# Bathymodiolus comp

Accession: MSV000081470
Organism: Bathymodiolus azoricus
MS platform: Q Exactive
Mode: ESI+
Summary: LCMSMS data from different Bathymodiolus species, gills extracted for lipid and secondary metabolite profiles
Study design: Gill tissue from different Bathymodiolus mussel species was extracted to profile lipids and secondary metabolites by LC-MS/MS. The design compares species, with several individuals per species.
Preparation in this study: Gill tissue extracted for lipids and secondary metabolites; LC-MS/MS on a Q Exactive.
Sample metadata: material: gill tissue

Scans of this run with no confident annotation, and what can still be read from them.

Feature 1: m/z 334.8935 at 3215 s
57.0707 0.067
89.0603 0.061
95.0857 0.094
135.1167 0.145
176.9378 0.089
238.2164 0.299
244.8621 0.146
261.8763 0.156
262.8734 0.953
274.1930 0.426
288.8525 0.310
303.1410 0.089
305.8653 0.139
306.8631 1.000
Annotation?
Neutral losses: C2H4 to 306.8631, C2H6O to 288.8525. By mass alone: 95.0857 C7H11+, 89.0603 C4H9O2+. No formula scored well. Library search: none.

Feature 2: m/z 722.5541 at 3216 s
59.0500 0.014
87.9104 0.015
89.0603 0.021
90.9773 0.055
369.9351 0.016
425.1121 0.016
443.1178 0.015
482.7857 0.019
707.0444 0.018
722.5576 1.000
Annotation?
Composition C40H77NNaO8+; not identified further. Another ion of the same compound would help confirm this.

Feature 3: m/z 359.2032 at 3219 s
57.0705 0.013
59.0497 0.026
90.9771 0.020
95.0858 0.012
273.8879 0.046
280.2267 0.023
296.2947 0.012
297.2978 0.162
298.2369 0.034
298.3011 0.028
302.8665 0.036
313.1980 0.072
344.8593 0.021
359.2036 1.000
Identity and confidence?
Neutral losses: CH2O2 to 313.1980. By mass alone: 95.0858 C7H11+, 59.0497 C3H7O+, 57.0705 C4H9+. No formula scored well. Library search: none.

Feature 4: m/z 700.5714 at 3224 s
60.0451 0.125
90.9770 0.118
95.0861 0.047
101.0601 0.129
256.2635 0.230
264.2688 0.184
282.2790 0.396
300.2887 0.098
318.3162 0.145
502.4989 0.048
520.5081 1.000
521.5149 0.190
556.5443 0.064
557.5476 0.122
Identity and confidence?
Composition C40H78NO8+; not identified further.

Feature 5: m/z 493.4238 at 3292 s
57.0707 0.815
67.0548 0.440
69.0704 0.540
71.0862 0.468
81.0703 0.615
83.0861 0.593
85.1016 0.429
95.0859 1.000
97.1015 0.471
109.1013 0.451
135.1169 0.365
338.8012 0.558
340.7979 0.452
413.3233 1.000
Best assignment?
Composition C31H57O4+; not identified further. Estimated probability 0.99.
Annotated peaks: 135.1169 C10H15+ | 109.1013 C8H13+ | 97.1015 C7H13+ | 95.0859 C7H11+ | 85.1016 C6H13+ | 83.0861 C6H11+ | 81.0703 C6H9+ | 71.0862 C5H11+ | 69.0704 C5H9+ | 67.0548 C5H7+ | 57.0707 C4H9+

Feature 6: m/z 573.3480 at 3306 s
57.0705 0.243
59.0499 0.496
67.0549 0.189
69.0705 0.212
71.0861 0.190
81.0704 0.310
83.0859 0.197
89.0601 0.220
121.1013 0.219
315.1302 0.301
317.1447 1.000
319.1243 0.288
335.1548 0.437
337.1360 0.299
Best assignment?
By mass alone: 121.1013 C9H13+, 89.0601 C4H9O2+, 83.0859 C6H11+, 81.0704 C6H9+, 71.0861 C5H11+, 69.0705 C5H9+, 67.0549 C5H7+, 59.0499 C3H7O+, 57.0705 C4H9+. No formula scored well. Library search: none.

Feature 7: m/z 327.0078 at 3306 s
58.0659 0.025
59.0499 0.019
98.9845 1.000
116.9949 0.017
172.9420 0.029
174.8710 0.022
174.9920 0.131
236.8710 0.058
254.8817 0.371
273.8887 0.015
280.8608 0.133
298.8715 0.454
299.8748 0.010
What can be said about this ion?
Tentative composition C9H19Cl3O4P+. Estimated probability 0.66.
Possible structures for C9H18Cl3O4P [M+H]+ (probability): 22% Tris(1-chloro-2-propyl)phosphate, CC(CCl)OP(=O)(OC(C)CCl)OC(C)CCl | 78% other

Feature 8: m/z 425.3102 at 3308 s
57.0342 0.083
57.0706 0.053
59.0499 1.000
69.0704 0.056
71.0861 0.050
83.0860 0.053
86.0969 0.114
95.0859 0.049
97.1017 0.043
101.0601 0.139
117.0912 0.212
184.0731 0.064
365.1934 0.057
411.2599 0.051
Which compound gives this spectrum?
By mass alone: 117.0912 C6H13O2+, 101.0601 C5H9O2+, 86.0969 C5H12N+, 83.0860 C6H11+, 69.0704 C5H9+, 59.0499 C3H7O+, 57.0706 C4H9+, 57.0342 C3H5O+. No formula scored well. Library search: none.

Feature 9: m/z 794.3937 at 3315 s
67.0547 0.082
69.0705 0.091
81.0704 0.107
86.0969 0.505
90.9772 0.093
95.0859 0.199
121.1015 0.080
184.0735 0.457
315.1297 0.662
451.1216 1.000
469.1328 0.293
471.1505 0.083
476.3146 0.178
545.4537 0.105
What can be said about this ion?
By mass alone: 121.1015 C9H13+, 95.0859 C7H11+, 86.0969 C5H12N+, 81.0704 C6H9+, 69.0705 C5H9+, 67.0547 C5H7+. No formula scored well. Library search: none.

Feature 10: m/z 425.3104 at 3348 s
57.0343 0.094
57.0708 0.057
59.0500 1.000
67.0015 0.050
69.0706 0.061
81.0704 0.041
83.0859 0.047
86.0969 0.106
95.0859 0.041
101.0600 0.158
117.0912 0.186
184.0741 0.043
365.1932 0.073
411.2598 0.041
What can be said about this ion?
By mass alone: 117.0912 C6H13O2+, 101.0600 C5H9O2+, 86.0969 C5H12N+, 69.0706 C5H9+. No formula scored well. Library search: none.

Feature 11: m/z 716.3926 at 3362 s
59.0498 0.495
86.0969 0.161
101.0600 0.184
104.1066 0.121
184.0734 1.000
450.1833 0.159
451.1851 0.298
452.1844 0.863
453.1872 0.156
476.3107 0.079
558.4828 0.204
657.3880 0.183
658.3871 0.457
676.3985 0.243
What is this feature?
By mass alone: 101.0600 C5H9O2+, 86.0969 C5H12N+, 59.0498 C3H7O+. No formula scored well. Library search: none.

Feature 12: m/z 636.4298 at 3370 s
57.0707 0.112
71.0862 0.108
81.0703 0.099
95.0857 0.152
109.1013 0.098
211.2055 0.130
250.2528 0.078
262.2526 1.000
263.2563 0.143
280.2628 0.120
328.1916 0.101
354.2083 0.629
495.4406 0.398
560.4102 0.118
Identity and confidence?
By mass alone: 109.1013 C8H13+, 95.0857 C7H11+, 81.0703 C6H9+, 71.0862 C5H11+. No formula scored well. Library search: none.

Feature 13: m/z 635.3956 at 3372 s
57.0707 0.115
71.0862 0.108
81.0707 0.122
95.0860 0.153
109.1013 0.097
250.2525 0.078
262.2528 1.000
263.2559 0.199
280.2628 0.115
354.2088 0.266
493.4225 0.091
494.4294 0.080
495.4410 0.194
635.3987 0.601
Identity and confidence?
By mass alone: 109.1013 C8H13+, 95.0860 C7H11+, 81.0707 C6H9+, 71.0862 C5H11+. No formula scored well. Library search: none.

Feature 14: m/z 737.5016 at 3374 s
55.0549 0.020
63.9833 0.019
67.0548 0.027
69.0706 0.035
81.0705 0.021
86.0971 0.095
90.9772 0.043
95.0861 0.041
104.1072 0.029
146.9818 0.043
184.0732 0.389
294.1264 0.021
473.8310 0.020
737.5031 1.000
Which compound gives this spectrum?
By mass alone: 104.1072 C5H14NO+, 95.0861 C7H11+, 86.0971 C5H12N+, 81.0705 C6H9+, 69.0706 C5H9+, 67.0548 C5H7+, 55.0549 C4H7+. No formula scored well. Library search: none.

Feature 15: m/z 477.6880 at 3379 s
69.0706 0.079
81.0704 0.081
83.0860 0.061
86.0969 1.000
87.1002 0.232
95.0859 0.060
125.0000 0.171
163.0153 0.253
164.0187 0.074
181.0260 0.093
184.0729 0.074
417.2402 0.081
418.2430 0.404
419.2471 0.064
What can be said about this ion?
By mass alone: 95.0859 C7H11+, 86.0969 C5H12N+, 83.0860 C6H11+, 81.0704 C6H9+, 69.0706 C5H9+. No formula scored well. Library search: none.
